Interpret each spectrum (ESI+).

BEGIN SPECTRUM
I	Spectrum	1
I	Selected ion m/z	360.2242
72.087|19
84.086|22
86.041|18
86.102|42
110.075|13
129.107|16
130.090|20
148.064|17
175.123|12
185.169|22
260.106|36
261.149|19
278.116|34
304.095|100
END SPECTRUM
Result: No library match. Formula: undetermined. It comes off at 153 s.

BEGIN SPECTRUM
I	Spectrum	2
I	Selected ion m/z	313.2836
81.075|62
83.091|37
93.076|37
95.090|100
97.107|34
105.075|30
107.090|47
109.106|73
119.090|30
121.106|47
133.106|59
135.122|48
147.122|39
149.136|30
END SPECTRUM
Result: Best ion formula, uncertain: C18H37N2O2+. This scan alone may not settle the call. Some main peaks are unassigned, so the spectrum may be mixed. It comes off at 465 s.

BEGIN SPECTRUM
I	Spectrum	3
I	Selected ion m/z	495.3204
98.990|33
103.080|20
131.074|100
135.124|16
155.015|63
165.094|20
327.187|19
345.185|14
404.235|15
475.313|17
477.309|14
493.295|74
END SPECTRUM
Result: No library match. Formula: undetermined. Mass differences fit H2O to 477.309, HF to 475.313. It comes off at 445 s.

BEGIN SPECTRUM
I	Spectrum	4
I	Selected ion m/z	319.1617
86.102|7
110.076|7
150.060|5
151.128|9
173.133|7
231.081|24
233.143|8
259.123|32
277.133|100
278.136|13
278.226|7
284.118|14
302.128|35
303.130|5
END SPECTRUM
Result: Likely metal adduct ion. (p = 0.55). It comes off at 178 s.

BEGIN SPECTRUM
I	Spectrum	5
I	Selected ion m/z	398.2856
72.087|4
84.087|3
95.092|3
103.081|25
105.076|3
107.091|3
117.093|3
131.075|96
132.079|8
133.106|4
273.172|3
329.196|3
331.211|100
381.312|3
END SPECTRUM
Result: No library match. Candidate ion formulas, none certain: C21H40N3O2S+, score 0.11. It comes off at 274 s.

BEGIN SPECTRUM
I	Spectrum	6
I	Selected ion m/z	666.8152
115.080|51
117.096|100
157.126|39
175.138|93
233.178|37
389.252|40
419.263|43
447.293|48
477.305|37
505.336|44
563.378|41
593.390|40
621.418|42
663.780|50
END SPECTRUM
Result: Likely inorganic or metal-containing ion. This scan alone may not settle the call. (p = 0.73). It comes off at 598 s.

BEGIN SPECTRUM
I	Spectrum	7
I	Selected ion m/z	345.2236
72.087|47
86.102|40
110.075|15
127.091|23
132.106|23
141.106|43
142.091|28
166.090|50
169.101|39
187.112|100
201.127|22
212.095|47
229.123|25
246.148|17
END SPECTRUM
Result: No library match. Formula: undetermined. It comes off at 187 s.

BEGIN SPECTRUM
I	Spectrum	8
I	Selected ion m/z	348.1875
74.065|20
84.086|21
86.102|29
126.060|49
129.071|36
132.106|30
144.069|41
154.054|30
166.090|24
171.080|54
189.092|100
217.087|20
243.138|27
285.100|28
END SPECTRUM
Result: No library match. Formula: undetermined. By mass alone: 129.071 C10H9+. It comes off at 150 s.

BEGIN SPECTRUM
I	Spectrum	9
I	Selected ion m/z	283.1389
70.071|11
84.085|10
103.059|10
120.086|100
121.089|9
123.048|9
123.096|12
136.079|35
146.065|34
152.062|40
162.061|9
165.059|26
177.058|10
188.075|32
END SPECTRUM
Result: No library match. Formula: undetermined. It comes off at 56 s.

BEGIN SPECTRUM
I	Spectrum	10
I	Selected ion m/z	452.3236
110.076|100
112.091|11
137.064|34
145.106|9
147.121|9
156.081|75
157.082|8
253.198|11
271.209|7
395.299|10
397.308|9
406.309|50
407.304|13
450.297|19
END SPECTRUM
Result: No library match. Formula: undetermined. Mass differences fit CH3NO to 407.304. It comes off at 275 s.

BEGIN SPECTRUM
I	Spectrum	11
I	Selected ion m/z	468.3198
86.101|6
110.076|55
133.106|6
139.054|7 [C11H7+]
147.120|10
156.081|100 [C11H10N+]
157.083|8
159.096|6
180.107|5
344.173|8
345.183|6
422.305|12
465.257|7
466.292|12
END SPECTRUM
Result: Tentatively CCC=CCC=CCC=CCC=CCC=CCCCCCC(=O)NC(Cc1ncc[nH]1)C(=O)O or a related isomer (C28H41N3O3, [M+H]+). This scan alone may not settle the call. (p = 0.65). It comes off at 260 s.
Candidates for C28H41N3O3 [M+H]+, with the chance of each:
- CCC=CCC=CCC=CCC=CCC=CCCCCCC(=O)NC(Cc1ncc[nH]1)C(=O)O: 0.21
- other: 0.79

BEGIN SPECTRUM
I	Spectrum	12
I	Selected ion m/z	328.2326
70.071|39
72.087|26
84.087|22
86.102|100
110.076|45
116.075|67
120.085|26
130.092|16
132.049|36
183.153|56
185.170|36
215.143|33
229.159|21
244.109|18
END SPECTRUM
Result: Best ion formula, uncertain: C14H34NO7+. This spectrum alone may not be enough to confirm it. Some main peaks are unassigned, so the spectrum may be mixed. It comes off at 188 s.

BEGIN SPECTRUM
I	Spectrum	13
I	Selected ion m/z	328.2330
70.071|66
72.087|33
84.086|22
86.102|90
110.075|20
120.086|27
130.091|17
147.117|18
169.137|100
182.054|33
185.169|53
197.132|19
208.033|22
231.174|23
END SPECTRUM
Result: Best ion formula, uncertain: C14H34NO7+. This spectrum alone may not be enough to confirm it. Some main peaks are unassigned, so the spectrum may be mixed. It comes off at 196 s.

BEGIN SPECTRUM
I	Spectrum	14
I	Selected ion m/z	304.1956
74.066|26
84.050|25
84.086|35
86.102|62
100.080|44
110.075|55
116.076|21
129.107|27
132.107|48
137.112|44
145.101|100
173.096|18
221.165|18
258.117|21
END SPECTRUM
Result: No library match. Formula: undetermined. It comes off at 160 s.

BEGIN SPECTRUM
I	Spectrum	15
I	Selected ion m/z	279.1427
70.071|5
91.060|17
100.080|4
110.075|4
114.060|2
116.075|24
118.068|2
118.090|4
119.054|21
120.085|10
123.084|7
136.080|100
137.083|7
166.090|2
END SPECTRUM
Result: Best ion formula, uncertain: C12H23O7+. This spectrum alone may not be enough to confirm it. Some main peaks are unassigned, so the spectrum may be mixed. It comes off at 143 s.

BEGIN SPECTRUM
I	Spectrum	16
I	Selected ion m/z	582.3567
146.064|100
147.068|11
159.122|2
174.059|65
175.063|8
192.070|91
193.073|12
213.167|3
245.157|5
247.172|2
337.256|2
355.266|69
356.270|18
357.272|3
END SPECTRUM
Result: Best ion formula, uncertain: C30H50N3O6S+. What was isolated is the M+2 isotope of that ion. (p = 0.51). It comes off at 378 s.

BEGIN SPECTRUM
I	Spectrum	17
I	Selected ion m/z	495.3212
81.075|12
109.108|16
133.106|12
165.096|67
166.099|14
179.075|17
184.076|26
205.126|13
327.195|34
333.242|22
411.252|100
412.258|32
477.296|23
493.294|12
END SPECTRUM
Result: Best ion formula, uncertain: C23H48N2O7P+. This ion alone may not settle the call. It comes off at 388 s.

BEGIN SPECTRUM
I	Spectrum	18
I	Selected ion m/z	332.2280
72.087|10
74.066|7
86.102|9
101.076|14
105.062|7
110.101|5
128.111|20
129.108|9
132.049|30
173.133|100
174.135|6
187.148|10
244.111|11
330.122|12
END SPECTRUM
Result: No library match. Candidate ion formulas, none certain: C17H34NO3S+, score 0.15. It comes off at 184 s.

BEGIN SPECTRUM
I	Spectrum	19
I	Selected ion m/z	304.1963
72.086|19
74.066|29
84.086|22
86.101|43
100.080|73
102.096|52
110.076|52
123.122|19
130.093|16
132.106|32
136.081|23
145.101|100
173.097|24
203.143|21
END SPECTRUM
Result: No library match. Formula: undetermined. It comes off at 156 s.

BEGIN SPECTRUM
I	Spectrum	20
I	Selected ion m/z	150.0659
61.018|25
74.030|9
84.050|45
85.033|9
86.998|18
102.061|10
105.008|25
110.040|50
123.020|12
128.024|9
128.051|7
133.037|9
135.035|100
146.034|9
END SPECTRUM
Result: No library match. Formula: undetermined. Mass differences fit C2H7N to 105.008. It comes off at 24 s.

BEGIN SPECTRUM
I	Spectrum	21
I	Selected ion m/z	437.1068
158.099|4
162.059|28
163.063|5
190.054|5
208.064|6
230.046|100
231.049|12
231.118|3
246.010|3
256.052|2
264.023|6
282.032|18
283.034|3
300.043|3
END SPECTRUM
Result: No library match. Candidate ion formulas, none certain: C16H25N2O8S2+, score 0.09. It comes off at 174 s.

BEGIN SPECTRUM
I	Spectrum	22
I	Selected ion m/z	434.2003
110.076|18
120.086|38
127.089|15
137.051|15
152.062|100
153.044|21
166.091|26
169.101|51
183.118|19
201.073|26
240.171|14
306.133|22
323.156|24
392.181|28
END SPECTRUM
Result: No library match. Formula: undetermined. It comes off at 58 s.

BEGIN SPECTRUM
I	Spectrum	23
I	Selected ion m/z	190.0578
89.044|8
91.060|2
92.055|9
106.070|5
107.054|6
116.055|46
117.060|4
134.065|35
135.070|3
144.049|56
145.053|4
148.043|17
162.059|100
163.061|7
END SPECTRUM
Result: Likely aluminium adduct ion: AlC10H11O2+. (p = 0.58). It comes off at 170 s.

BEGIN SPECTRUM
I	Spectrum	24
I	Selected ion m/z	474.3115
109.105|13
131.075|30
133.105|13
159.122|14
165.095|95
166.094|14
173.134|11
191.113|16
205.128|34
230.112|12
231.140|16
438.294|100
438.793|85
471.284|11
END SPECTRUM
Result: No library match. Formula: undetermined. Mass differences fit 2 H2O to 438.294. By mass alone: 173.134 C13H17+. It comes off at 432 s.

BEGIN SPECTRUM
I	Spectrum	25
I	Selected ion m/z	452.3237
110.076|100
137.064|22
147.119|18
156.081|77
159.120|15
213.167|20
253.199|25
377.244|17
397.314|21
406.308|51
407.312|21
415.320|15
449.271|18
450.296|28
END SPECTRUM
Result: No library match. Formula: undetermined. It comes off at 277 s.

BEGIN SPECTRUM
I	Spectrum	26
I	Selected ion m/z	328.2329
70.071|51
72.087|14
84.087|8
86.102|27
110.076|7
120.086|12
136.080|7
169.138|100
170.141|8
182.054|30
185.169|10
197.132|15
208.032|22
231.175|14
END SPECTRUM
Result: Best ion formula, uncertain: C14H34NO7+. This spectrum alone may not be enough to confirm it. Some main peaks are unassigned, so the spectrum may be mixed. It comes off at 195 s.

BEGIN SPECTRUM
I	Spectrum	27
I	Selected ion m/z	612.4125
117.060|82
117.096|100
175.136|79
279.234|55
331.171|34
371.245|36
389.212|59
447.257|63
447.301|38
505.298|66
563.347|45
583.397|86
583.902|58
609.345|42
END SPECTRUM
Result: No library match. Formula: undetermined. It comes off at 488 s.

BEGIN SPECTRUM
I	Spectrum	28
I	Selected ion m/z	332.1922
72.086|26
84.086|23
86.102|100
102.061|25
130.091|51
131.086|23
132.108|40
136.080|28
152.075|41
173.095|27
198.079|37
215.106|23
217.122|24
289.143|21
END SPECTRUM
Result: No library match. Formula: undetermined. By mass alone: 131.086 C10H11+. It comes off at 165 s.

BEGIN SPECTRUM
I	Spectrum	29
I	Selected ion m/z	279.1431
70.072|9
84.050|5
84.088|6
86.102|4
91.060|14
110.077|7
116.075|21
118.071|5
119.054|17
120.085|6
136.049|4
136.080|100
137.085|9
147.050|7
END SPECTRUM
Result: Best ion formula, uncertain: C12H23O7+. This spectrum alone may not be enough to confirm it. Some main peaks are unassigned, so the spectrum may be mixed. It comes off at 116 s.

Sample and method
Source: Mus musculus
Instrument: impact
Health: healthy
Latitude and longitude as deposited: 32.84 N, 117.26 W
Treatment: uninfected control
Extract: 50% methanol
Infection phase: post
Time: day 3 post-infection
Material: feces
Method: LC-MS C18 positive ESI, maXis Impact
Repository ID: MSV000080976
